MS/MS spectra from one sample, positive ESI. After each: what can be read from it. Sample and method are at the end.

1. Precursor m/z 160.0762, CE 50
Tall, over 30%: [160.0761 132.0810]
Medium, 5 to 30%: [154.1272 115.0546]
Tentative composition C10H10NO+. A better scan would help confirm this.
Assigned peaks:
- 160.0761 = C10H10NO+ (precursor)
- 132.0810 = C9H10N+ (CO lost)
- 115.0546 = C9H7+ (CH3NO lost)
Ranked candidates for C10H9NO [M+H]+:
- Indole-3-acetaldehyde, O=CCc1c[nH]c2ccccc12: 33%
- not listed: 67%

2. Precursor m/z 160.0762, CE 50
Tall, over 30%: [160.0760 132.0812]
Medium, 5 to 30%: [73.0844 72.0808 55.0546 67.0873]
Tentative composition C10H10NO+. A better scan would help confirm this.

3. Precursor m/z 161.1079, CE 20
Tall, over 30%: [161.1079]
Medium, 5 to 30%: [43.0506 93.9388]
Tentative composition C10H13N2+. A better scan would help confirm this.

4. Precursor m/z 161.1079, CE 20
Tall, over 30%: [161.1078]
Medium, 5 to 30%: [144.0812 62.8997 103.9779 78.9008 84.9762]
Tentative composition C10H13N2+. A better scan would help confirm this.

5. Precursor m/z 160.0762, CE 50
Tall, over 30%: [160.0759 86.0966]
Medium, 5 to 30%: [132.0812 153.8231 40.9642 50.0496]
Composition C10H10NO+; not identified further. A better scan would help confirm this.

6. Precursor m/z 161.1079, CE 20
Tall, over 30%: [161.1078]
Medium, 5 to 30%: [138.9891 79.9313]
Tentative composition C10H13N2+. A better scan would help confirm this.

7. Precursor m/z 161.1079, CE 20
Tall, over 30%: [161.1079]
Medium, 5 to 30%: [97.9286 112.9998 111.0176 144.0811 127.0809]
Tentative composition C10H13N2+. A better scan would help confirm this.

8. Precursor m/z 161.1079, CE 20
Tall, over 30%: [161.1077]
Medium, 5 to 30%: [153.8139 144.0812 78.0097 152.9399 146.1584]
Tentative composition C10H13N2+. A better scan would help confirm this.

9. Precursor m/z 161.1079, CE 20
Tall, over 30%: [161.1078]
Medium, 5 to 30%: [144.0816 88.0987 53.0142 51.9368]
Tentative composition C10H13N2+. A better scan would help confirm this.
Assigned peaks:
- 161.1078 = C10H13N2+ (precursor)
- 144.0816 = C10H10N+ (NH3 lost)
- 53.0142 = C2HN2+
Ranked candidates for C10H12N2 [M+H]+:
- Tryptamine, NCCc1c[nH]c2ccccc12: 43%
- not listed: 57%

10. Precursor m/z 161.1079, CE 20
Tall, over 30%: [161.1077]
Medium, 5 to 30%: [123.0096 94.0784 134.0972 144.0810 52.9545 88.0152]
Tentative composition C10H13N2+. A better scan would help confirm this.
Assigned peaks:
- 161.1077 = C10H13N2+ (precursor)
- 144.0810 = C10H10N+ (NH3 lost)
- 134.0972 = C9H12N+ (HCN lost)
Ranked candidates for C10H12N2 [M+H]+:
- Tryptamine, NCCc1c[nH]c2ccccc12: 37%
- not listed: 63%

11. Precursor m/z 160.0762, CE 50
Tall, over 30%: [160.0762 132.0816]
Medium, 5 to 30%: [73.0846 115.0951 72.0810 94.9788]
Composition C10H10NO+; not identified further. A better scan would help confirm this.

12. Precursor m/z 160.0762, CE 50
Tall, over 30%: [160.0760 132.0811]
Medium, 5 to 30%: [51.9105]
Tentative composition C10H10NO+. A better scan would help confirm this.
Assigned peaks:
- 160.0760 = C10H10NO+ (precursor)
- 132.0811 = C9H10N+ (CO lost)
Ranked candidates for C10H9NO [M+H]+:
- Indole-3-acetaldehyde, O=CCc1c[nH]c2ccccc12: 38%
- not listed: 62%

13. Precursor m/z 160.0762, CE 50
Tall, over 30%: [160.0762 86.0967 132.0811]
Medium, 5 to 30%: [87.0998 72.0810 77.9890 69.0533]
Tentative composition C10H10NO+. A better scan would help confirm this.

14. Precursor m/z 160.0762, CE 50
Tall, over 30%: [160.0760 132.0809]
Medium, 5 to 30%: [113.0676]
Tentative composition C10H10NO+. A better scan would help confirm this.
Assigned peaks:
- 160.0760 = C10H10NO+ (precursor)
- 132.0809 = C9H10N+ (CO lost)
Ranked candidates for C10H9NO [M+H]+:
- Indole-3-acetaldehyde, O=CCc1c[nH]c2ccccc12: 38%
- not listed: 62%

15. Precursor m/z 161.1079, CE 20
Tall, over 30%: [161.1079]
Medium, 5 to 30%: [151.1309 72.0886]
Tentative composition C10H13N2+. A better scan would help confirm this.

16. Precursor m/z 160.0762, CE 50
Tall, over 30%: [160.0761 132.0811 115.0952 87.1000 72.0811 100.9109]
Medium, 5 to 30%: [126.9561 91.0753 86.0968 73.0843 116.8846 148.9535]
Composition C10H10NO+; not identified further. A better scan would help confirm this. Some main peaks are unassigned, so the spectrum may be mixed.

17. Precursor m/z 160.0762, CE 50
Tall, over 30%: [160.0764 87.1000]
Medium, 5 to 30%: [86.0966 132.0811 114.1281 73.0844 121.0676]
Tentative composition C10H10NO+. A better scan would help confirm this.

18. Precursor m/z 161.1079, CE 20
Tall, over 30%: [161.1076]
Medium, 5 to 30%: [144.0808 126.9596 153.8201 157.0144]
Tentative composition C10H13N2+. A better scan would help confirm this.

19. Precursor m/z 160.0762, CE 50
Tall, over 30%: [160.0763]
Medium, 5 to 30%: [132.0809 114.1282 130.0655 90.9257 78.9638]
Tentative composition C10H10NO+. A better scan would help confirm this.

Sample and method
Species: Bacteroides uniformis
Instrument: Thermo Orbitrap Exploris 480
Preparation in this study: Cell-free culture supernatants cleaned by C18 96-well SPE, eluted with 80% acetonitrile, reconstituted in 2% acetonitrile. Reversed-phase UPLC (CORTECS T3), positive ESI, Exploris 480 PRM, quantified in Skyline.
Sample: medium: tryptic soy broth; strain: strain H2; material: culture supernatant; chromatography: Reversed phase; CORTECS UPLC T3 (50 x 2.1mm, 1.6um); condition: MECFS
Study: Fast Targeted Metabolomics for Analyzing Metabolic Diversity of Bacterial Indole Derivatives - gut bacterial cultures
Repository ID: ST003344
